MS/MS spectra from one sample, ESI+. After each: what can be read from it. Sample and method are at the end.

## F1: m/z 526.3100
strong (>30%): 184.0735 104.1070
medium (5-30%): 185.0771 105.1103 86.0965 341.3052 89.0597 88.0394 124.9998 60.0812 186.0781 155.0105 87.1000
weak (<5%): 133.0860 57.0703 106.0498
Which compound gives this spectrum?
Small ions: 104.1070 C5H14NO+, 89.0597 C4H9O2+, 88.0394 C3H6NO2+, 86.0965 C5H12N+, 60.0812 C3H10N+. Often a marker: 104.1070 (choline); isomers are possible. RT = 443 s

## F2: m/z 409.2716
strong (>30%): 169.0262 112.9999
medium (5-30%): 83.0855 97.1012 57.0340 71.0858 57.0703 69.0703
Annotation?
Likely formula C20H41O6P ([M+H]+, ion C20H42O6P+). Estimated probability 0.89. RT = 431 s.
Assigned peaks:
  57.0340 C3H5O+
  57.0703 C4H9+
  69.0703 C5H9+
  71.0858 C5H11+
  83.0855 C6H11+
  97.1012 C7H13+
  112.9999 CH6O4P+
  169.0262 C4H10O5P+
Candidates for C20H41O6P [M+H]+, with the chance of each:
  CCCCCCCCCCCCCCCC1OCC(COP(=O)(O)OC)O1 (in silico), p=0.19
  other, p=0.81

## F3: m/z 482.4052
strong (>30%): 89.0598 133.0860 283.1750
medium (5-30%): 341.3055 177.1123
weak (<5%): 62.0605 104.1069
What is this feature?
Likely formula C25H52O7 ([M+NH4]+, ion C25H56NO7+). Class: Organooxygen compounds. Estimated probability 0.87. RT = 432 s.
Assigned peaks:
  283.1750 C12H27O7+
Candidates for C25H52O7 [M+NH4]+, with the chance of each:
  CCCCCCCCCCCCCOCCOCCOCCOCCOCCOCCO, p=0.27
  CCCCCCCCCCCC(C)OCCOCCOCCOCCOCCOCCO (in silico), p=0.08
  other, p=0.65

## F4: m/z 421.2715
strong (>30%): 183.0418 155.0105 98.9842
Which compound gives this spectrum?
Tentative composition C21H42O6P+. Estimated probability 0.58. RT = 430 s.
Assigned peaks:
  98.9842 H4O4P+
  155.0105 C3H8O5P+
  183.0418 C5H12O5P+

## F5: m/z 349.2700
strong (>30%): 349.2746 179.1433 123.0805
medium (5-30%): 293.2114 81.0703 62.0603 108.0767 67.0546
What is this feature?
Candidate ion formulas, none certain: C17H37N2O5+ (77% of fragment height). Small ions: 123.0805 C8H11O+, 81.0703 C6H9+, 67.0546 C5H7+, 62.0603 C2H8NO+. RT = 410 s

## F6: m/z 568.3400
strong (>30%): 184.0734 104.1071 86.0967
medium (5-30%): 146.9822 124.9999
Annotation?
Tentatively the lipid LPC 22:6 (C30H50NO7P, [M+H]+). Estimated probability 0.56. RT = 410 s.
Assigned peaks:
  86.0967 C5H12N+
  104.1071 C5H14NO+
  124.9999 C2H6O4P+
  184.0734 C5H15NO4P+

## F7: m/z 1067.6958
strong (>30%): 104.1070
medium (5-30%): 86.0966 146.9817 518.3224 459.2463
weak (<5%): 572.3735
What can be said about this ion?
Small ions: 104.1070 C5H14NO+, 86.0966 C5H12N+. Often a marker: 104.1070 (choline), 86.0966 (leucine or isoleucine immonium); isomers are possible. RT = 409 s

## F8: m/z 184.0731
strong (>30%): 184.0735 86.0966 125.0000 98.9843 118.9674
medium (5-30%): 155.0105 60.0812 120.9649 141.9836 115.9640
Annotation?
[M]+ of C5H15NO4P, probably Phosphocholine, C[N+](C)(C)CCOP(=O)([O-])O. Class: Organonitrogen compounds. Estimated probability 0.88. RT = 437 s.
Assigned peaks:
  60.0812 C3H10N+ protonated trimethylamine
  86.0966 C5H12N+ loss of H3PO4
  98.9843 H4O4P+ loss of C5H11N
  125.0000 C2H6O4P+ loss of C3H9N
  184.0735 precursor
Candidates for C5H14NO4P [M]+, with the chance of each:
  Phosphocholine, C[N+](C)(C)CCOP(=O)([O-])O, p=0.88
  other, p=0.12

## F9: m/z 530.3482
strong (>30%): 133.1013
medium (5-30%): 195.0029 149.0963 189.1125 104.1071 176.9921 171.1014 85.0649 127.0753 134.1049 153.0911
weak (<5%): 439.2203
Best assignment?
Tentative composition C31H48NO6+. Estimated probability 0.64. RT = 435 s.
Assigned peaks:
  85.0649 C5H9O+
  127.0753 C7H11O2+
  133.1013 C10H13+
  149.0963 C10H13O+
  153.0911 C9H13O2+
  171.1014 C9H15O3+
  189.1125 C9H17O4+

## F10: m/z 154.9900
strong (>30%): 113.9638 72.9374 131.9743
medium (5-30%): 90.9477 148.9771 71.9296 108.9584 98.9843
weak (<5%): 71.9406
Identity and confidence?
Likely inorganic or metal-containing ion. Estimated probability 0.80. RT = 414 s

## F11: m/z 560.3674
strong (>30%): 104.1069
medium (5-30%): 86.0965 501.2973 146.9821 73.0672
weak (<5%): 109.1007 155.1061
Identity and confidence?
Probably LPC 19:0, C27H56NO7P, as [M+Na]+. Estimated probability 0.88. RT = 421 s.
Assigned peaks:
  86.0965 C5H12N+
  104.1069 C5H14NO+
  109.1007 C8H13+
  146.9821 C2H5NaO4P+
  155.1061 C9H15O2+
  501.2973 C24H47NaO7P+ loss of C3H9N

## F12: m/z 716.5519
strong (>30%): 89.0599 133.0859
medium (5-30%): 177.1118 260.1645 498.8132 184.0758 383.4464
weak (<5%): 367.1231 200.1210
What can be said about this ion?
Tentatively CCCCCCCCCCCCCCOCCOCCOCCOCCOCCOCCOCCOCCOCCOCCOCCO or a related isomer (C36H74O12, [M+NH4]+). Class: Organooxygen compounds. Estimated probability 0.61. RT = 446 s.
Assigned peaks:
  89.0599 C4H9O2+
  133.0859 C6H13O3+
  177.1118 C8H17O4+
  184.0758 C12H10NO+
  260.1645 C16H22NO2+
Candidates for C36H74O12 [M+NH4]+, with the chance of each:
  CCCCCCCCCCCCCCOCCOCCOCCOCCOCCOCCOCCOCCOCCOCCOCCO, p=0.61
  other, p=0.39

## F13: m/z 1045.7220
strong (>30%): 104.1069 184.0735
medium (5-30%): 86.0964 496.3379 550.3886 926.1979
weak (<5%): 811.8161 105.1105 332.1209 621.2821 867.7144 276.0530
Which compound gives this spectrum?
Small ions: 104.1069 C5H14NO+, 86.0964 C5H12N+. Often a marker: 104.1069 (choline); isomers are possible. RT = 411 s

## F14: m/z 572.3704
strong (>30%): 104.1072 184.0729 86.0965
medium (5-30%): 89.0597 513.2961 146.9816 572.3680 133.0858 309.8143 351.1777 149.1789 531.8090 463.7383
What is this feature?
Composition C30H55NO7P+; not identified further. Class: Glycerophospholipids. This scan alone may not settle the call. Estimated probability 0.94. RT = 438 s.
Assigned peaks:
  86.0965 C5H12N+
  104.1072 C5H14NO+
  184.0729 C5H15NO4P+
  513.2961 C27H46O7P+ loss of C3H9N
  572.3680 precursor

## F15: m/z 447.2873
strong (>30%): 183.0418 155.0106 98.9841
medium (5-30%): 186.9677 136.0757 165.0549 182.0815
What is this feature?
Tentative composition C23H44O6P+. This ion alone may not settle the call. Estimated probability 0.58. RT = 443 s.
Assigned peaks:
  98.9841 H4O4P+
  155.0106 C3H8O5P+
  165.0549 C9H9O3+
  183.0418 C5H12O5P+

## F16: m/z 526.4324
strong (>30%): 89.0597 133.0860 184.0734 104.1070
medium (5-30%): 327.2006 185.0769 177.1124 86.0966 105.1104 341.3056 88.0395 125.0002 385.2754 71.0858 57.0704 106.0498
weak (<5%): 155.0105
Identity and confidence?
Small ions: 133.0860 C6H13O3+, 106.0498 C3H8NO3+, 104.1070 C5H14NO+, 89.0597 C4H9O2+, 88.0395 C3H6NO2+, 86.0966 C5H12N+, 71.0858 C5H11+, 57.0704 C4H9+. Often a marker: 133.0860 (polyethylene glycol unit), 104.1070 (choline), 89.0597 (polyethylene glycol unit); isomers are possible. RT = 429 s

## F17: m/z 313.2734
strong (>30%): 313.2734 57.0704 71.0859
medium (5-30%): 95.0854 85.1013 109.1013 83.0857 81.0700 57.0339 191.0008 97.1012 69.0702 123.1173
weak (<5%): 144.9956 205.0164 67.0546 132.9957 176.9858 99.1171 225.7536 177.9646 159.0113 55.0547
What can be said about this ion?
Probably MG 16:0, C19H38O4, as [M+H-H2O]+. Estimated probability 0.82. RT = 448 s.
Assigned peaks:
  55.0547 C4H7+
  57.0339 C3H5O+
  57.0704 C4H9+
  67.0546 C5H7+
  69.0702 C5H9+
  71.0859 C5H11+
  81.0700 C6H9+
  83.0857 C6H11+
  85.1013 C6H13+
  95.0854 C7H11+
  97.1012 C7H13+
  99.1171 C7H15+
  109.1013 C8H13+
  123.1173 C9H15+
  313.2734 precursor

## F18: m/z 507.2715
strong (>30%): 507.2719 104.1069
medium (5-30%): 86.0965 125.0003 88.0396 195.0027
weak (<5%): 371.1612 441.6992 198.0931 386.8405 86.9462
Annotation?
Small ions: 104.1069 C5H14NO+, 88.0396 C3H6NO2+, 86.0965 C5H12N+. Often a marker: 104.1069 (choline), 86.0965 (leucine or isoleucine immonium); isomers are possible. RT = 435 s

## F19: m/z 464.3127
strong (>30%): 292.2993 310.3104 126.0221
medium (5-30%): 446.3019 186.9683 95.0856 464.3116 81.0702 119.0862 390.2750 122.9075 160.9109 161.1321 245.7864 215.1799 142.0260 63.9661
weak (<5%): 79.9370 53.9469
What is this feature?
Probably LPE O-18:2, C23H46NO6P, as [M+H]+. This scan alone may not settle the call. Estimated probability 0.78. RT = 420 s.
Assigned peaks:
  81.0702 C6H9+
  95.0856 C7H11+
  119.0862 C9H11+
  142.0260 C2H9NO4P+
  161.1321 C12H17+
  215.1799 C16H23+
  292.2993 C20H38N+
  310.3104 C20H40NO+
  446.3019 C23H45NO5P+ loss of H2O
  464.3116 precursor

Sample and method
Organism: Mus musculus
Mass spectrometer: Q Exactive
Preparation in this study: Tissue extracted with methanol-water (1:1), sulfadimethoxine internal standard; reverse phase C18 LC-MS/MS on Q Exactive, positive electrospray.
Sample metadata: material: duodenum; method: reverse phase C18, positive ESI, Q Exactive; extract: methanol-water (1:1)
Study: ABX 3D Mouse Plates 1-16
